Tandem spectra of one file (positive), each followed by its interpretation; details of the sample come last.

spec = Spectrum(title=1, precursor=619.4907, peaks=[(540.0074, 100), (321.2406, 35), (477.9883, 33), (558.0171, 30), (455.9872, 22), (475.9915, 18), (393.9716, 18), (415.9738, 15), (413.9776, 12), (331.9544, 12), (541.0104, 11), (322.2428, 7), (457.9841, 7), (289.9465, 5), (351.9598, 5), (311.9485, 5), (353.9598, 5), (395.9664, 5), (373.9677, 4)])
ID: Ion formula C36H68NaO6+; adduct and structure open. Much of the strong signal is not assigned to this ion. Retention 476 s.

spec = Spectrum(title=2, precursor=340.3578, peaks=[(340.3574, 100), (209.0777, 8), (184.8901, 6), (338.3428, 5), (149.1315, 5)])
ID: Ion formula C22H46NO+; adduct and structure open. This scan alone may not settle the call. Retention 618 s.

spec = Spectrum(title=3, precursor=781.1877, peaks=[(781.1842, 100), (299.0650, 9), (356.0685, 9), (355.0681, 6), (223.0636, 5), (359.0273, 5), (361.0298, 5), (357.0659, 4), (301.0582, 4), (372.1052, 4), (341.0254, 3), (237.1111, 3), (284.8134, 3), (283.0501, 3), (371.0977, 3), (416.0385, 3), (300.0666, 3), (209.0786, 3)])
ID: Reads as siloxane background ion. Retention 633 s.

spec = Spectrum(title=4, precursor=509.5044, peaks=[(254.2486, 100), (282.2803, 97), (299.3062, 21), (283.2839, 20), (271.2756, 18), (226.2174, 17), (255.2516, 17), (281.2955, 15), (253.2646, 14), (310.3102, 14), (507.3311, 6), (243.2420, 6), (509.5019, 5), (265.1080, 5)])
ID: Fragments: 282.2803 C18H36NO+, 254.2486 C16H32NO+. [M+H]+ of C32H64N2O2; a weak lead is N-[2-(tetradecanoylamino)ethyl]hexadecanamide, CCCCCCCCCCCCCCCC(=O)NCCNC(=O)CCCCCCCCCCCCC or something close to it. Class: Fatty Acyls. Retention 668 s.
Candidates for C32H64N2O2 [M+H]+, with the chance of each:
- 0.50 N-[2-(tetradecanoylamino)ethyl]hexadecanamide, CCCCCCCCCCCCCCCC(=O)NCCNC(=O)CCCCCCCCCCCCC
- 0.50 not listed

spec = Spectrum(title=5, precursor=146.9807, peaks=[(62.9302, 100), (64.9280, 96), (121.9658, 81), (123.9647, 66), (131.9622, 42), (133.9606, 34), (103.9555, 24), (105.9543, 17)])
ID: Reads as inorganic or metal-containing ion. Retention 754 s.

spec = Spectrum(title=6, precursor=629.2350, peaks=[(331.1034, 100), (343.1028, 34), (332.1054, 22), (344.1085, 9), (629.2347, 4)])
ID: Ranked ion formulas (unconfirmed): C31H37N2O12+ 0.30. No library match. Retention 567 s.

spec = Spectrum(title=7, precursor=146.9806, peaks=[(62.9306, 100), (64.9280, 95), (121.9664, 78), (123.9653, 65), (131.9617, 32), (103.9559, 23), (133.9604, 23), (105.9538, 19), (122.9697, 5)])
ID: Reads as inorganic or metal-containing ion. Retention 723 s.

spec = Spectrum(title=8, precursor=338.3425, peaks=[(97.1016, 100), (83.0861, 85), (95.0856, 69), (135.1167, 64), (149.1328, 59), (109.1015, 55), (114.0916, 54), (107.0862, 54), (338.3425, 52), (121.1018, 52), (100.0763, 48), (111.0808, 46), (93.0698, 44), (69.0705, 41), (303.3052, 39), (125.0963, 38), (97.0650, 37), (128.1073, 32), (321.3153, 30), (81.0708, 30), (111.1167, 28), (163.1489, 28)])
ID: Neutral losses: NH3 to 321.3153, H2O + NH3 to 303.3052. Ion C22H44NO+, likely [M+H]+ of C22H43NO; structure open. Retention 584 s.

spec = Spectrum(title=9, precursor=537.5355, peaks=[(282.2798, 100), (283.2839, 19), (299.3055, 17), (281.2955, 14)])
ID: Peaks explained: 299.3055 C18H39N2O+, 282.2798 C18H36NO+, 281.2955 C18H37N2+. [M+H]+ of C34H68N2O2; a weak lead is N-[2-(hexadecanoylamino)ethyl]hexadecanamide, CCCCCCCCCCCCCCCC(=O)NCCNC(=O)CCCCCCCCCCCCCCC or something close to it. Class: Fatty Acyls. Retention 717 s.
Candidates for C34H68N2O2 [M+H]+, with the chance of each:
- 0.68 N-[2-(hexadecanoylamino)ethyl]hexadecanamide, CCCCCCCCCCCCCCCC(=O)NCCNC(=O)CCCCCCCCCCCCCCC
- 0.32 not listed

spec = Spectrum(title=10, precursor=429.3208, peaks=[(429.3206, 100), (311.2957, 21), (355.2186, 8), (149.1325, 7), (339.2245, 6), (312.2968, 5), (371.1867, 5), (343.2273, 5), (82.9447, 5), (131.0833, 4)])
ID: Best ion formula, uncertain: C24H45O6+. This scan alone may not settle the call. Retention 466 s.

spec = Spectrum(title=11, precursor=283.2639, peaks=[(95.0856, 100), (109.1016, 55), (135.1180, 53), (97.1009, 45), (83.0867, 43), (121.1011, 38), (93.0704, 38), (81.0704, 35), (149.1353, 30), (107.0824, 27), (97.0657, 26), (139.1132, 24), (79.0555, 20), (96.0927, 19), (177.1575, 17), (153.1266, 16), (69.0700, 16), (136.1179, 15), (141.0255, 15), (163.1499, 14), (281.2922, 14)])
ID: Fragment formulas: 109.1016 C8H13+, 95.0856 C7H11+. Ion C18H35O2+, likely [M+H]+ of C18H34O2; structure open. Retention 461 s.

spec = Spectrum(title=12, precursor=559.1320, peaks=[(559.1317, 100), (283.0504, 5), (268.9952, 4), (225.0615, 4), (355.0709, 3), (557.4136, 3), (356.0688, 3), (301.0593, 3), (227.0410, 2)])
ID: Reads as siloxane background ion. This scan alone may not settle the call. Retention 539 s.

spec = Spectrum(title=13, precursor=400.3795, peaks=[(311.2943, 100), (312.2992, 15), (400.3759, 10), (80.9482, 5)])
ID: Best ion formula, uncertain: C24H50NO3+. Retention 496 s.
Candidates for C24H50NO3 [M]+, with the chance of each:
- 0.45 2-hydroxyethyl-dimethyl-(2-octadecanoyloxyethyl)azanium, CCCCCCCCCCCCCCCCCC(=O)OCC[N+](C)(C)CCO
- 0.55 not listed

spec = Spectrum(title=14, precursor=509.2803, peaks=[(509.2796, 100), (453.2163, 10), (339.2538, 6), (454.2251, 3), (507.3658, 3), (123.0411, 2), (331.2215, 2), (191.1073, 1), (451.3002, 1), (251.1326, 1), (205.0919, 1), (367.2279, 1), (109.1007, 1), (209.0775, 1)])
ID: Neutral losses: C4H8 to 453.2163. Best ion formula, uncertain: C29H43NaO4P+. This ion alone may not settle the call. Retention 492 s.

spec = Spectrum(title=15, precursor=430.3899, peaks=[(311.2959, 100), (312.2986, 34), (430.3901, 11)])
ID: [M]+ of C25H52NO4; a weak lead is bis(2-hydroxyethyl)-methyl-(2-octadecanoyloxyethyl)azanium, CCCCCCCCCCCCCCCCCC(=O)OCC[N+](C)(CCO)CCO or something close to it. Retention 482 s.
Candidates, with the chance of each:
- 0.62 bis(2-hydroxyethyl)-methyl-(2-octadecanoyloxyethyl)azanium, CCCCCCCCCCCCCCCCCC(=O)OCC[N+](C)(CCO)CCO as [M]+
- 0.04 2-(2-prop-2-enoxyethoxy)ethyl octadecanoate, C=CCOCCOCCOC(=O)CCCCCCCCCCCCCCCCC as [M+NH4]+
- 0.03 2-[2-[2-(methylamino)ethoxy]ethoxy]ethyl octadecanoate, CCCCCCCCCCCCCCCCCC(=O)OCCOCCOCCNC as [M+H]+
- 0.31 not listed

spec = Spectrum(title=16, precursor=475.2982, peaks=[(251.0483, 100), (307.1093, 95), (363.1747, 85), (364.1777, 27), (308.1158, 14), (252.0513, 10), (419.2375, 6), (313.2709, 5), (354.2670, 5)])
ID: Ion C28H44O4P+, likely [M+H]+ of C28H43O4P; structure open. Retention 507 s.

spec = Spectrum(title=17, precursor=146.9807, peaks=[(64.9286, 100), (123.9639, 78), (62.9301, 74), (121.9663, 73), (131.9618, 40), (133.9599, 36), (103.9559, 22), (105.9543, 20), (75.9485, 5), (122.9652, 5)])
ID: Reads as inorganic or metal-containing ion. Retention 691 s.

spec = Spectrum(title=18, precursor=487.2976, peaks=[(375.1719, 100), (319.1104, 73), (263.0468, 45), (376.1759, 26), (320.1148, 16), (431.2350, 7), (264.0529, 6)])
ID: Tentatively CC(C)(C)c1cc2c(c(C(C)(C)C)c1)OP(=O)(O)Oc1c(cc(C(C)(C)C)cc1C(C)(C)C)C2 (C29H43O4P, [M+H]+). Retention 492 s.
Candidates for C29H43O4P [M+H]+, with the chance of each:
- 0.52 CC(C)(C)c1cc2c(c(C(C)(C)C)c1)OP(=O)(O)Oc1c(cc(C(C)(C)C)cc1C(C)(C)C)C2
- 0.04 CC(C)(C)c1ccc2c(C(C)(C)C)c1Cc1c(C(C)(C)C)ccc(c1C(C)(C)C)OP(=O)(O)O2
- 0.04 COP1(=O)Oc2c(cc(C(C)(C)C)cc2C(C)(C)C)-c2cc(C(C)(C)C)cc(C(C)(C)C)c2O1
- 0.04 CC(C)(C)c1cc2c(c(C(C)(C)C)c1)Cc1c(cc(C(C)(C)C)cc1C(C)(C)C)OP(=O)(O)O2
- 0.36 not listed

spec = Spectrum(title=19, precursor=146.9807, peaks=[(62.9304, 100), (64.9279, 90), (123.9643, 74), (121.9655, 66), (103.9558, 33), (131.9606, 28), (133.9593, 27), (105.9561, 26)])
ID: Reads as inorganic or metal-containing ion. Retention 615 s.

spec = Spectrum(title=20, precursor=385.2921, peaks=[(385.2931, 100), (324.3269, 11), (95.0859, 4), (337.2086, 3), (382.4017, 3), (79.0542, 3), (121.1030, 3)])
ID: Small ions: 95.0859 C7H11+, 79.0542 C6H7+. Formula: undetermined. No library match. Retention 473 s.

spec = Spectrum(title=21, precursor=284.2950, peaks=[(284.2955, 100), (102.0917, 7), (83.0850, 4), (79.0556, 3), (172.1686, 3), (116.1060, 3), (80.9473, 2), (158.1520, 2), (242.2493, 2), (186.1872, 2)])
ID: Ion C18H38NO+, likely [M+H]+ of C18H37NO; structure open. Retention 541 s.

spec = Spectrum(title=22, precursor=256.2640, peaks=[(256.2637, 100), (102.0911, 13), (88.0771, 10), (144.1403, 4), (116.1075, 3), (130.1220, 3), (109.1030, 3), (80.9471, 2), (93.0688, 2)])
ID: Ion formula C16H34NO+; adduct and structure open. This scan alone may not settle the call. Retention 498 s.

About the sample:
Source: Homo sapiens
Instrument: maXis
Preparation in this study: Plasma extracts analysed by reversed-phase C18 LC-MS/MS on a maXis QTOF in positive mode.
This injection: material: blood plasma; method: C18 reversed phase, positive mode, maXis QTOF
Study: ONR - Human-Plasma - QTOF
Accession: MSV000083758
